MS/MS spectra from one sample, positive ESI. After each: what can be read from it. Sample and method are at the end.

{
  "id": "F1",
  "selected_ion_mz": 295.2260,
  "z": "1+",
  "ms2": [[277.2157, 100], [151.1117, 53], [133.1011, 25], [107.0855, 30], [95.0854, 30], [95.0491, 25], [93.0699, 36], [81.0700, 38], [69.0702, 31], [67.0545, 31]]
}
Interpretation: C18H31O3+; most likely C18H30O3 as [M+H]+. No structure assigned. Class: Fatty Acyls. Confidence 0.99. Retention 5.3 min.
Peak assignments: 67.0545 C5H7+; 69.0702 C5H9+; 81.0700 C6H9+; 93.0699 C7H9+; 95.0491 C6H7O+; 95.0854 C7H11+; 107.0855 C8H11+ (loss of C10H20O3); 151.1117 C10H15O+ (loss of C8H16O2); 277.2157 C18H29O2+ (loss of H2O)

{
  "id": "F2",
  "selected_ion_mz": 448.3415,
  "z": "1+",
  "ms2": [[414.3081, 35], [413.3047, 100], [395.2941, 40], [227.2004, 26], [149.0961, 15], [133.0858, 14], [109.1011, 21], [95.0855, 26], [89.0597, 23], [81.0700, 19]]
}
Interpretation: C27H46NO4+; most likely C27H42O4 as [M+NH4]+. No structure assigned. Confidence 0.90. Retention 5.3 min.
Possible structures for C27H42O4 [M+NH4]+ (probability): 11% CC(CCCC(C)C1CCC2C3C(O)CC4=CC(=O)CCC4(C)C3CCC12C)C(=O)O; 89% other
Peak assignments: 81.0700 C6H9+; 95.0855 C7H11+; 109.1011 C8H13+; 149.0961 C10H13O+; 227.2004 C14H27O2+; 395.2941 C27H39O2+ (loss of 2 H2O + NH3); 413.3047 C27H41O3+ (loss of H2O + NH3)

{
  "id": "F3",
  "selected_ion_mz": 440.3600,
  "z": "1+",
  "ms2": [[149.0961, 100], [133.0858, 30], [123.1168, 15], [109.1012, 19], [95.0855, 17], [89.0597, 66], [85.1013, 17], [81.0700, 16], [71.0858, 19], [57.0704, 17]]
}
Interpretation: C22H50NO7+; most likely C22H46O7 as [M+NH4]+. No structure assigned. Class: Organooxygen compounds. A better scan would help confirm this. Confidence 0.92. Retention 5.2 min.
Possible structures for C22H46O7 [M+NH4]+ (probability): 41% CCCCCCCCCCOCCOCCOCCOCCOCCOCCO; 5% CC(C)CCCCCCCOCCOCCOCCOCCOCCOCCO; 54% other
Peak assignments: 57.0704 C4H9+; 71.0858 C5H11+; 81.0700 C6H9+; 85.1013 C6H13+; 89.0597 C4H9O2+; 95.0855 C7H11+; 109.1012 C8H13+; 123.1168 C9H15+; 149.0961 C10H13O+

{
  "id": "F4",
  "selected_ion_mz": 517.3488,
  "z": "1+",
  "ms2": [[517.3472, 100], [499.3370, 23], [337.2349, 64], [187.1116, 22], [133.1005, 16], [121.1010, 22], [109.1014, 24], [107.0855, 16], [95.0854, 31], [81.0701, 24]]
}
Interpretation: Tentative composition C29H50NaO6+. A better scan would help confirm this. Confidence 0.51. Retention 5.2 min.
Peak assignments: 81.0701 C6H9+; 95.0854 C7H11+; 107.0855 C8H11+; 109.1014 C8H13+; 187.1116 C13H15O+; 499.3370 C29H48NaO5+ (loss of H2O); 517.3472 C29H50NaO6+ (precursor)

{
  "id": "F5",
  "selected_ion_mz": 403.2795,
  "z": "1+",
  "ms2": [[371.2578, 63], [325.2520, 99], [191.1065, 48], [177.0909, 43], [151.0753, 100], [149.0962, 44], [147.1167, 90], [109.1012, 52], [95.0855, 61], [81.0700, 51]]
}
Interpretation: By mass alone: 147.1167 C11H15+, 109.1012 C8H13+, 95.0855 C7H11+, 81.0700 C6H9+. Retention 5.3 min.

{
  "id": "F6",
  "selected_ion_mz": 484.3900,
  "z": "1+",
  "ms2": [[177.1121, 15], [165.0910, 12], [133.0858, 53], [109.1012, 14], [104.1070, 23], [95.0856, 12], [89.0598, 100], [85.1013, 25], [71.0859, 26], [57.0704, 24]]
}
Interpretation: By mass alone: 109.1012 C8H13+, 104.1070 C5H14NO+, 95.0856 C7H11+, 89.0598 C4H9O2+, 85.1013 C6H13+, 71.0859 C5H11+, 57.0704 C4H9+. Retention 5.2 min.

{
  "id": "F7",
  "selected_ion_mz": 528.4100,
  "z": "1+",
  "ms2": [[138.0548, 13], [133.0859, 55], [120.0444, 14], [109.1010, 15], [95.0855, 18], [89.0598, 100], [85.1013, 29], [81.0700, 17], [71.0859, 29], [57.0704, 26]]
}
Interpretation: [M+NH4]+ of C26H54O9; a weak lead is CCCCCCCCCCOCCOCCOCCOCCOCCOCCOCCOCCO or something close to it. Confidence 0.68. Retention 5.2 min.
Possible structures for C26H54O9 [M+NH4]+ (probability): 68% CCCCCCCCCCOCCOCCOCCOCCOCCOCCOCCOCCO; 32% other
Peak assignments: 57.0704 C4H9+; 71.0859 C5H11+; 81.0700 C6H9+; 85.1013 C6H13+; 89.0598 C4H9O2+; 95.0855 C7H11+; 109.1010 C8H13+

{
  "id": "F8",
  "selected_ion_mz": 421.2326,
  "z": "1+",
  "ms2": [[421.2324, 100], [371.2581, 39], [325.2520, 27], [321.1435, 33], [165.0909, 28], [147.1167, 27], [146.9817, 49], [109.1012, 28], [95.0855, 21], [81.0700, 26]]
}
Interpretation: [M+Na]+ of C18H39O7P: Tri(butoxyethyl)phosphate, CCCCOCCOP(=O)(OCCOCCCC)OCCOCCCC. A better scan would help confirm this. Confidence 0.93. Retention 5.3 min.
Possible structures for C18H39O7P [M+Na]+ (probability): 93% Tri(butoxyethyl)phosphate, CCCCOCCOP(=O)(OCCOCCCC)OCCOCCCC; 7% other
Peak assignments: 81.0700 C6H9+; 95.0855 C7H11+; 109.1012 C8H13+; 146.9817 C2H5NaO4P+; 147.1167 C11H15+; 165.0909 C10H13O2+; 321.1435 C12H27NaO6P+ (loss of C6H12O); 325.2520 C16H38O4P+ (loss of C2HNaO3); 421.2324 C18H39NaO7P+ (precursor)

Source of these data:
Sample origin: Rattus norvegicus
Acquired on: Q Exactive
Preparation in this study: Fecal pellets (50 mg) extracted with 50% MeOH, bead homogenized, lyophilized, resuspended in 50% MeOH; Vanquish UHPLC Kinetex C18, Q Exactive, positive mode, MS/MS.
Material: feces
Project: ONR RatStudy
